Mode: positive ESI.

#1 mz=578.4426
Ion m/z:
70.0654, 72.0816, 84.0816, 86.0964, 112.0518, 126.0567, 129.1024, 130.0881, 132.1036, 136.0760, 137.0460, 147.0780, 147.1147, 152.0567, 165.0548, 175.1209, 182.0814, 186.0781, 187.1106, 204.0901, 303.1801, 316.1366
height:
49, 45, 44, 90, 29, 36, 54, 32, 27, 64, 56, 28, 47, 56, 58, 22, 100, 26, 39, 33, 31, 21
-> By mass alone: 86.0964 C5H12N+, 84.0816 C5H10N+, 72.0816 C4H10N+, 70.0654 C4H8N+. Commonly read as 86.0964 (leucine or isoleucine immonium), 84.0816 (lysine or pipecolate immonium), 70.0654 (proline immonium), though other structures fit. Retention 26 s.

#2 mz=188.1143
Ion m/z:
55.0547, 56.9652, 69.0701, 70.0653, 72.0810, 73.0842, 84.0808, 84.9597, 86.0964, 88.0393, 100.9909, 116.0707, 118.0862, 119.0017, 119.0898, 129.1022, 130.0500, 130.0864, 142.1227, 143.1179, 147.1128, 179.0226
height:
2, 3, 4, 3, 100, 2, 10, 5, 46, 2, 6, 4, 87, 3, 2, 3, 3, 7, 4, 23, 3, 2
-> By mass alone: 118.0862 C5H12NO2+, 86.0964 C5H12N+, 84.0808 C5H10N+, 72.0810 C4H10N+. Commonly read as 86.0964 (leucine or isoleucine immonium), though other structures fit. Retention 26 s.

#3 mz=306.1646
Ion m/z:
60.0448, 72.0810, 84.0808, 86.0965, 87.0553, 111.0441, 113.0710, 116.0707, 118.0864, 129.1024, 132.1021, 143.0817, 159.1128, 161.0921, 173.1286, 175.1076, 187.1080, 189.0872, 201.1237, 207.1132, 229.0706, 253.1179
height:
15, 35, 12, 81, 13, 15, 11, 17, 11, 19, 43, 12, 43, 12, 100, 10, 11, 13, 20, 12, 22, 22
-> Best ion formula, uncertain: C12H24N3O6+. (p = 0.83). Retention 28 s.
Possible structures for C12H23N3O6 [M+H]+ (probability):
- Ser-Ile-Ser, CCC(C)C(NC(=O)C(N)CO)C(=O)NC(CO)C(=O)O (12%)
- Ser-Ser-Ile, CCC(C)C(NC(=O)C(CO)NC(=O)C(N)CO)C(=O)O (11%)
- Ser-Val-Thr, CC(C)C(NC(=O)C(N)CO)C(=O)NC(C(=O)O)C(C)O (8%)
- Thr-Val-Ser, CC(C)C(NC(=O)C(N)C(C)O)C(=O)NC(CO)C(=O)O (7%)
- Ser-Leu-Ser, CC(C)CC(NC(=O)C(N)CO)C(=O)NC(CO)C(=O)O (6%)
- other (56%)
Assigned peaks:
- 60.0448 C2H6NO+
- 72.0810 C4H10N+
- 84.0808 C5H10N+
- 86.0965 C5H12N+
- 87.0553 C3H7N2O+
- 111.0441 C6H7O2+
- 113.0710 C5H9N2O+
- 116.0707 C5H10NO2+
- 118.0864 C5H12NO2+
- 129.1024 C6H13N2O+
- 132.1021 C6H14NO2+
- 143.0817 C6H11N2O2+
- 159.1128 C7H15N2O2+
- 161.0921 C6H13N2O3+
- 173.1286 C8H17N2O2+
- 175.1076 C7H15N2O3+
- 187.1080 C8H15N2O3+
- 189.0872 C7H13N2O4+
- 201.1237 C9H17N2O3+
- 207.1132 C11H15N2O2+
- 253.1179 C12H17N2O4+

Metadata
Sample origin: Mus musculus
Acquired on: Q-Exactive
Preparation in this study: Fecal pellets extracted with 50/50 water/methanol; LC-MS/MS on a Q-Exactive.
Extract: 50/50 water/methanol
Dose: 8 weeks
Material: feces
Treatment: room air control
Latitude and longitude as deposited: 32.84 N, 117.26 W
Time: collection 13
Setting: On counter
Medium: high-fat diet
Cage: 4
Genotype: LDLR knockout
Study: Mouse Fecal Metabolites
Repository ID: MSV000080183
